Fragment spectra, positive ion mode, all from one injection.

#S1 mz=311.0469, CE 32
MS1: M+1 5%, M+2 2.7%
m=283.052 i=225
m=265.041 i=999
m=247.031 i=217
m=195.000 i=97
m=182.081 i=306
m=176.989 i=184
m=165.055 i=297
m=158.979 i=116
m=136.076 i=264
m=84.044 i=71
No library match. No formula scored well. Mass differences fit CO to 283.052, CH2O2 to 265.041, CH2O2 + H2O to 247.031. Small ions: 84.044 C4H6NO+. Retention time: 232 s.

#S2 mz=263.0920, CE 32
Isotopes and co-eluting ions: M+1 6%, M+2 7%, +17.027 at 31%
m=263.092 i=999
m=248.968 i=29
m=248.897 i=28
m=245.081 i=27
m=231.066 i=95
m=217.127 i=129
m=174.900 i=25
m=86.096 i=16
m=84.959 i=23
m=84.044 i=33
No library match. No formula scored well. Mass differences fit H2O to 245.081, CH4O to 231.066. Small ions: 86.096 C5H12N+. Retention time: 233 s.

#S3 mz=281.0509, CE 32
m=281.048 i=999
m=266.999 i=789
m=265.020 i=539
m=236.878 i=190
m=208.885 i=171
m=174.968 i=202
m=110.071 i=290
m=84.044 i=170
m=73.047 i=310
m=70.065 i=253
Reads as siloxane background ion. (p = 0.95). Retention time: 216 s.

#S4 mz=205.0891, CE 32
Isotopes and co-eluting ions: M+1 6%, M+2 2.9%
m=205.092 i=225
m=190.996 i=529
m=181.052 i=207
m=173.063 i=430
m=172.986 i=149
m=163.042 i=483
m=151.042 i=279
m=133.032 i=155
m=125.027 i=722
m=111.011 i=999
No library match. No formula scored well. Mass differences fit CH4O to 173.063, C3H6 to 163.042. Retention time: 233 s.

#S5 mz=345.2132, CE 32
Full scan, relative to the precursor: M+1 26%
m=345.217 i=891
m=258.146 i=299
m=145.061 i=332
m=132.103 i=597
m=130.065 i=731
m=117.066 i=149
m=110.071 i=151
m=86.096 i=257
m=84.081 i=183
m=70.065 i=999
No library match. No formula scored well. Small ions: 145.061 C5H9N2O3+, 130.065 C9H8N+, 117.066 C4H9N2O2+, 110.071 C5H8N3+, 86.096 C5H12N+, 84.081 C5H10N+, 70.065 C4H8N+. Retention time: 217 s.

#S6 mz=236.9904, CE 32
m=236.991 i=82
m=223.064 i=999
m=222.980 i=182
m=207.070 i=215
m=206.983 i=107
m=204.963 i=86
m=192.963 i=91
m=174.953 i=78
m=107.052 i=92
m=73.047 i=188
Reads as siloxane background ion. (p = 0.95) The spectrum may be mixed. Retention time: 232 s.

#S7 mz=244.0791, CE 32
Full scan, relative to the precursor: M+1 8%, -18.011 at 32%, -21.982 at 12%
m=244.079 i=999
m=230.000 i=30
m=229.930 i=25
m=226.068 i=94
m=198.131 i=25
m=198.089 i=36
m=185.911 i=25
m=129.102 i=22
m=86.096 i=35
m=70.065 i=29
Best ion formula, uncertain: C8H15NNaO6+. Retention time: 216 s.

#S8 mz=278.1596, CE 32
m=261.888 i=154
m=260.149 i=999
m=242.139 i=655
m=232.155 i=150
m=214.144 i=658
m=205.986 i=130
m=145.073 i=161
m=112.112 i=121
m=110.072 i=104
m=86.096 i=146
C12H24NO6+; most likely C12H23NO6 as [M+H]+. No structure assigned. Class: Carboxylic acids and derivatives. (p = 0.79) The spectrum may be mixed. Retention time: 233 s.
Annotated peaks: 260.149 C12H22NO5+ (H2O lost); 242.139 C12H20NO4+ (2 H2O lost); 232.155 C11H22NO4+ (CH2O2 lost); 214.144 C11H20NO3+ (CH2O2 + H2O lost); 112.112 C7H14N+ (C5H10O6 lost); 86.096 C5H12N+ (C7H12O6 lost)

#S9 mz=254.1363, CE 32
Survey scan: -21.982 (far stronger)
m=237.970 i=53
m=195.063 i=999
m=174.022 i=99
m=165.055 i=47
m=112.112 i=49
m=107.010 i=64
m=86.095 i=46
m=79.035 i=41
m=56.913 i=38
Tentatively the lipid CAR 4:0 (C11H21NO4, [M+Na]+). (p = 0.59). Retention time: 230 s.
Annotated peaks: 195.063 C8H12NaO4+ (C3H9N lost); 112.112 C7H14N+ (C4H7NaO4 lost); 107.010 C4H4NaO2+ (C7H17NO2 lost)

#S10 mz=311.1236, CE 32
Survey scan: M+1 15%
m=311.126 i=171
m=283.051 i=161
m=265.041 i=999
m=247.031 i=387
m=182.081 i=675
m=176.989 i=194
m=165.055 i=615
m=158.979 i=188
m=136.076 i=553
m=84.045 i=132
[M+H]+ of C14H18N2O6; best candidate, uncertain: Glutamyltyrosine, NC(CCC(=O)NC(Cc1ccc(O)cc1)C(=O)O)C(=O)O. (p = 0.52). Retention time: 230 s.
Chance of each structure for C14H18N2O6 [M+H]+: Glutamyltyrosine, NC(CCC(=O)NC(Cc1ccc(O)cc1)C(=O)O)C(=O)O: 0.52; other: 0.48
Annotated peaks: 311.126 C14H19N2O6+ (precursor); 182.081 C9H12NO3+ (C5H7NO3 lost); 165.055 C9H9O3+ (C5H10N2O3 lost); 158.979 C4HNO6+•; 136.076 C8H10NO+ (C6H9NO5 lost); 84.045 C4H6NO+

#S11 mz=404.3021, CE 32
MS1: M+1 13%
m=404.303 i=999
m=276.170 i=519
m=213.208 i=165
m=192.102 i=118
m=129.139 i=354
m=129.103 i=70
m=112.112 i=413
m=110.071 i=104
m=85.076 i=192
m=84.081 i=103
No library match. Ranked ion formulas (unconfirmed): C22H38N5O2+ (89% of fragment height). The first would be C22H37N5O2 as [M+H]+. If C22H38N5O2+: fragments: 276.170 C15H22N3O2+, 213.208 C11H25N4+, 192.102 C11H14NO2+, 129.139 C7H17N2+, 129.103 C6H13N2O+, 112.112 C7H14N+, 110.071 C5H8N3+, 85.076 C4H9N2+, 84.081 C5H10N+. Retention time: 215 s.

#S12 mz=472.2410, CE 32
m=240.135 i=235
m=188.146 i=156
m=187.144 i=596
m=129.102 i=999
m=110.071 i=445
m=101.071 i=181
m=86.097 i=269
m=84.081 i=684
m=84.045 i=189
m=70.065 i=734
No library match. No formula scored well. Small ions: 129.102 C6H13N2O+, 110.071 C5H8N3+, 101.071 C4H9N2O+, 86.097 C5H12N+, 84.081 C5H10N+, 84.045 C4H6NO+, 70.065 C4H8N+. The spectrum may be mixed. Retention time: 235 s.

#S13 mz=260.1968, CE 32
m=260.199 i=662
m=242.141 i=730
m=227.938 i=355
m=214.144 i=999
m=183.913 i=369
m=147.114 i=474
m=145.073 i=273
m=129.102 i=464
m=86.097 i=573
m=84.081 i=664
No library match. No formula scored well. Small ions: 129.102 C6H13N2O+, 86.097 C5H12N+, 84.081 C5H10N+. The spectrum may be mixed. Retention time: 216 s.

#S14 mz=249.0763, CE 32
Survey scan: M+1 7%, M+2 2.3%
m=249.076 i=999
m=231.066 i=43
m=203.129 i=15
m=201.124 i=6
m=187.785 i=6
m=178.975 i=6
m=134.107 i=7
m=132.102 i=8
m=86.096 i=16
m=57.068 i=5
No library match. No formula scored well. Mass differences fit H2O to 231.066. Small ions: 132.102 C6H14NO2+, 86.096 C5H12N+. Retention time: 236 s.

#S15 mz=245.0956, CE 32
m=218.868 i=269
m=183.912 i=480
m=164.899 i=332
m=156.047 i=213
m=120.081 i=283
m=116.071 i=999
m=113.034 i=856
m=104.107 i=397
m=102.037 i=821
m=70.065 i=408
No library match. Ranked ion formulas (unconfirmed): C10H17N2O3S+ (52% of fragment height). Small ions: 120.081 C8H10N+, 116.071 C5H10NO2+, 113.034 C4H5N2O2+, 104.107 C5H14NO+, 70.065 C4H8N+. Retention time: 221 s.

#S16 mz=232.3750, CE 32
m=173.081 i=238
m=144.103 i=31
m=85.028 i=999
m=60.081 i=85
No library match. No formula scored well. Retention time: 229 s.

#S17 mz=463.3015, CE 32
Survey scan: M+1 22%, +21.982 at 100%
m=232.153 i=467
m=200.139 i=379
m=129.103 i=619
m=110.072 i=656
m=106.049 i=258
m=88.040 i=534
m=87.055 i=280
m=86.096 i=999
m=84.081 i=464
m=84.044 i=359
Best ion formula, uncertain: C22H43N2O8+. This ion alone may not settle the call. (p = 0.88). Retention time: 220 s.
Annotated peaks: 129.103 C6H13N2O+; 106.049 C3H8NO3+; 88.040 C3H6NO2+; 87.055 C3H7N2O+; 86.096 C5H12N+; 84.081 C5H10N+; 84.044 C4H6NO+

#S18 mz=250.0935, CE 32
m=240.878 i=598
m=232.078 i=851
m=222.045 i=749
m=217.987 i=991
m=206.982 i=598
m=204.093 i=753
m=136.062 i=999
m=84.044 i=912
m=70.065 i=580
Best ion formula, uncertain: C10H12N5O3+. Retention time: 226 s.

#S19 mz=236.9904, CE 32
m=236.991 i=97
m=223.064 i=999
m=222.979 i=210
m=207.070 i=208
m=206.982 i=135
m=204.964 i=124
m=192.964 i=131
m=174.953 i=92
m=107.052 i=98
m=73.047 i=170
Reads as siloxane background ion. (p = 0.95) The spectrum may be mixed. Retention time: 221 s.

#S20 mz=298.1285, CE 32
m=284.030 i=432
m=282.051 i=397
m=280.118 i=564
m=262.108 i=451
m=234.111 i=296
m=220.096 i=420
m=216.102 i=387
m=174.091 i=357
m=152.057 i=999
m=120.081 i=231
C14H20NO6+; most likely C14H19NO6 as [M+H]+. No structure assigned. Class: Carboxylic acids and derivatives. (p = 0.99) The spectrum may be mixed. Retention time: 221 s.
Chance of each structure for C14H19NO6 [M+H]+: O=C(O)C(Cc1ccccc1)NCC(=O)C(O)C(O)CO: 0.09; O=CC(NC(Cc1ccccc1)C(=O)O)C(O)C(O)CO (in silico): 0.07; other: 0.84
Annotated peaks: 280.118 C14H18NO5+ (H2O lost); 262.108 C14H16NO4+ (2 H2O lost); 220.096 C12H14NO3+ (C2H6O3 lost); 216.102 C13H14NO2+ (CH6O4 lost); 174.091 C11H12NO+ (C3H8O5 lost); 120.081 C8H10N+ (C6H10O6 lost)

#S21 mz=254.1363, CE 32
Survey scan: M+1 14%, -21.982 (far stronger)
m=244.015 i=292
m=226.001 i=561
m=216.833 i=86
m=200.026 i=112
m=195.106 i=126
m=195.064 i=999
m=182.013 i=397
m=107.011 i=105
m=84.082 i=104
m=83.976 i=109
Best ion formula, uncertain: C11H21NNaO4+. Some main peaks are unassigned, so the spectrum may be mixed. Retention time: 222 s.

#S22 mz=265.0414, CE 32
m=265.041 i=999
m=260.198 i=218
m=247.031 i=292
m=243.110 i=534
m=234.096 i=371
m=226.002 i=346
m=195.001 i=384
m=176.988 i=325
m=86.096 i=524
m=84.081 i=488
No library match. No formula scored well. Mass differences fit H2O to 247.031. The spectrum may be mixed. Retention time: 234 s.

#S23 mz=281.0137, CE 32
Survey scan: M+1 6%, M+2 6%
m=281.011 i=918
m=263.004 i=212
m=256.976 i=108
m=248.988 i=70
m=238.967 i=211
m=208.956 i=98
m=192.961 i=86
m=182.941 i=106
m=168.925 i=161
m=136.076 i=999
Reads as inorganic or metal-containing ion. This scan alone may not settle the call. (p = 0.78). Retention time: 232 s.

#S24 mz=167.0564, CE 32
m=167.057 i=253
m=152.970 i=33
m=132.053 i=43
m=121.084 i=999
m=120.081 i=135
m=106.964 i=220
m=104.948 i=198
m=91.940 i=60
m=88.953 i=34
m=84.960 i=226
Ion formula C6H7N4O2+; adduct and structure open. This scan alone may not settle the call. Some main peaks are unassigned, so the spectrum may be mixed. The spectrum may be mixed. Retention time: 217 s.

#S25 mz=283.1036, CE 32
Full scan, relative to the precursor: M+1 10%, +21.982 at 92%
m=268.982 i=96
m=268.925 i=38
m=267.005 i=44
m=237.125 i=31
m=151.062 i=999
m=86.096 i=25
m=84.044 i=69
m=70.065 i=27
C11H15N4O5+; most likely C11H14N4O5 as [M+H]+. No structure assigned. (p = 0.72). Retention time: 219 s.
Annotated peaks: 151.062 C6H7N4O+ (C5H8O4 lost); 84.044 C4H6NO+ (C7H9N3O4 lost)

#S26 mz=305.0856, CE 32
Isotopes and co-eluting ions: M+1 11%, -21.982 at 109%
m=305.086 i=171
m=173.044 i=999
C11H14N4NaO5+; most likely C11H14N4O5 as [M+Na]+. No structure assigned. This scan alone may not settle the call. (p = 0.90). Retention time: 219 s.
Annotated peaks: 305.086 C11H14N4NaO5+ (precursor); 173.044 C6H6N4NaO+ (C5H8O4 lost)

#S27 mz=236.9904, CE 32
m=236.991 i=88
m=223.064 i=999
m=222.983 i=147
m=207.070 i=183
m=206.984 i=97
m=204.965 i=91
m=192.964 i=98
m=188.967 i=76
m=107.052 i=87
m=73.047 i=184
Reads as siloxane background ion. (p = 0.95) The spectrum may be mixed. Retention time: 217 s.

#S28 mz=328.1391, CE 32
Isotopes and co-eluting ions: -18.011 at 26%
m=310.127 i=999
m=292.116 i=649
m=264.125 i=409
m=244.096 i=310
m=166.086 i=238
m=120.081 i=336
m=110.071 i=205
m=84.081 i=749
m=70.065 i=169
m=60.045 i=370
C15H22NO7+; most likely C15H21NO7 as [M+H]+. No structure assigned. (p = 0.82). Retention time: 235 s.
Chance of each structure for C15H21NO7 [M+H]+: O=CC(NC(Cc1ccccc1)C(=O)O)C(O)C(O)C(O)CO: 0.13; other: 0.87
Annotated peaks: 244.096 C14H14NO3+ (CH8O4 lost); 166.086 C9H12NO2+ (C6H10O5 lost); 120.081 C8H10N+; 84.081 C5H10N+; 70.065 C4H8N+; 60.045 C2H6NO+

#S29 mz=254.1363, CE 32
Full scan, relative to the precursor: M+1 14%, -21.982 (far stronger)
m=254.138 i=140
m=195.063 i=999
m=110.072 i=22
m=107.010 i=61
C11H21NNaO4+; most likely C11H21NO4 as [M+Na]+. No structure assigned. (p = 0.79). Retention time: 218 s.
Annotated peaks: 254.138 C11H21NNaO4+ (precursor); 195.063 C8H12NaO4+ (C3H9N lost); 107.010 C4H4NaO2+ (C7H17NO2 lost)

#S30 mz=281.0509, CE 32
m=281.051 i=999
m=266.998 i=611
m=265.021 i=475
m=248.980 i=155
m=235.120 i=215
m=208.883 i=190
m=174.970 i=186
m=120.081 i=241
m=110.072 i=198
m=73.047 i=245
Reads as siloxane background ion. (p = 0.95). Retention time: 221 s.

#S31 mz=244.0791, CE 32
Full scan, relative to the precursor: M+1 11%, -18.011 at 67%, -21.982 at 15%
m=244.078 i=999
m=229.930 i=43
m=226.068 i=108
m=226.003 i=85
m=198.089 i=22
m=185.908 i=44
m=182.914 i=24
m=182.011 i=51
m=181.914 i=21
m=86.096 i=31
Ion formula C8H15NNaO6+; adduct and structure open. This scan alone may not settle the call. Retention time: 221 s.

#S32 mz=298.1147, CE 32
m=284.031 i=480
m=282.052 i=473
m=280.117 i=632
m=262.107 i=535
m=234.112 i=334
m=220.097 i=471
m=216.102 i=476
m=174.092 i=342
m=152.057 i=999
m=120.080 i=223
Ion formula C11H16N5O5+; adduct and structure open. This scan alone may not settle the call. Some main peaks are unassigned, so the spectrum may be mixed. The spectrum may be mixed. Retention time: 221 s.

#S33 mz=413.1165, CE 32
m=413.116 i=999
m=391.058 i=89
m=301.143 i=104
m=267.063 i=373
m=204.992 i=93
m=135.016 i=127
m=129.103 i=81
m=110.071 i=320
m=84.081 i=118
C15H22N2NaO10+; most likely C15H22N2O10 as [M+Na]+. No structure assigned. This scan alone may not settle the call. (p = 0.92). Retention time: 216 s.
Annotated peaks: 413.116 C15H22N2NaO10+ (precursor); 135.016 C4H4N2NaO2+; 84.081 C5H10N+

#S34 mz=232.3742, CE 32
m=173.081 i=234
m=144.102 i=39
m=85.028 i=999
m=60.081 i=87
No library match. No formula scored well. The spectrum may be mixed. Retention time: 225 s.

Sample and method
Species: Homo sapiens
Instrument: Thermo Q Exactive HF-X Orbitrap
Clinical group: normal semen quality
Material: seminal plasma
Birth outcome: Not-live birth
Sample: seminal quality: NSQ; chromatography: Reversed phase; Acquity UPLC HSS T3 C18 (100 x 2.1mm, 1.8um)
Title: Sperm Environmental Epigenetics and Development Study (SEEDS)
